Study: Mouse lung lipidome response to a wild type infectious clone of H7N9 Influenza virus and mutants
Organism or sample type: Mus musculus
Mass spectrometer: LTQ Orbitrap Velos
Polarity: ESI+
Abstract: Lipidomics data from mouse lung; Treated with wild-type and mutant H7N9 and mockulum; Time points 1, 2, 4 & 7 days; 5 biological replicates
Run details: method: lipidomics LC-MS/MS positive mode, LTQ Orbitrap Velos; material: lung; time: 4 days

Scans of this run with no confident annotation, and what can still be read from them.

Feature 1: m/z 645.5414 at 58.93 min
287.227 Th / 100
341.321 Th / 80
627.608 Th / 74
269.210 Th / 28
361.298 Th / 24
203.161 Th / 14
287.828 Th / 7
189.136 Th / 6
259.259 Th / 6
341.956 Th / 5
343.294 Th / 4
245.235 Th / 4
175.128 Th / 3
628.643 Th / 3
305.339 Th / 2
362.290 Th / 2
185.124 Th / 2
Best ion formula, uncertain: C41H73O5+. This scan alone may not settle the call.

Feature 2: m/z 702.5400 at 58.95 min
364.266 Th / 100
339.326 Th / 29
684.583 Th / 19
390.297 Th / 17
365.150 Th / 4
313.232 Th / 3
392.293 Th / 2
Best ion formula, uncertain: C39H77NO7P+. This scan alone may not settle the call.

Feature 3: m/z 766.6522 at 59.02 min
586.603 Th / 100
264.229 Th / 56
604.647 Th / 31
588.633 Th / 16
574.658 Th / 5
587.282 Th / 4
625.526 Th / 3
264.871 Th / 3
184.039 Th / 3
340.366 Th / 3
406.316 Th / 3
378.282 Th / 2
C46H88NO7+; most likely C46H89NO8 as [M+H-H2O]+. No structure assigned. This scan alone may not settle the call.

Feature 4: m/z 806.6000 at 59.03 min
184.072 Th / 100 (C5H15NO4P+)
361.272 Th / 14 (C23H37O3+)
415.319 Th / 11 (C27H43O3+)
417.335 Th / 8 (C27H45O3+)
446.338 Th / 7 (C24H49NO4P+)
389.303 Th / 7 (C25H41O3+)
624.566 Th / 7
119.085 Th / 6 (C9H11+)
95.085 Th / 5 (C7H11+)
185.076 Th / 5
348.361 Th / 5 (C24H46N+)
93.070 Th / 5 (C7H9+)
121.101 Th / 5 (C9H13+)
91.054 Th / 4 (C7H7+)
386.275 Th / 4
105.070 Th / 4 (C8H9+)
133.101 Th / 4 (C10H13+)
203.178 Th / 4
387.281 Th / 4
107.085 Th / 4
131.085 Th / 4
109.101 Th / 3
Best ion formula, uncertain: C47H85NO7P+.

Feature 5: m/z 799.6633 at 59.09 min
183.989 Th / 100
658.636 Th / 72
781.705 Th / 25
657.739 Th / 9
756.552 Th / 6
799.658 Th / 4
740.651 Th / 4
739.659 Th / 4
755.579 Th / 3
Best ion formula, uncertain: C46H92N2O6P+. This scan alone may not settle the call.

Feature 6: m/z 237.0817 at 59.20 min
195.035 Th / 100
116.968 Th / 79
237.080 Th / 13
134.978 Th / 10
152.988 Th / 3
Probably not a sample metabolite as such: calcium adduct ion, CaC8H21O3S+.

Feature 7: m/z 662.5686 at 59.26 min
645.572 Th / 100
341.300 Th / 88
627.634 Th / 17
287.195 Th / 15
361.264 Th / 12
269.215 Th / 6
The ion is C41H76NO5+. This scan alone may not settle the call. Some main peaks are unassigned, so the spectrum may be mixed.

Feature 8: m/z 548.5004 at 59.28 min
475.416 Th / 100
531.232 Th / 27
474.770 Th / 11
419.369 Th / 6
The ion is C35H66NO3+. This scan alone may not settle the call.
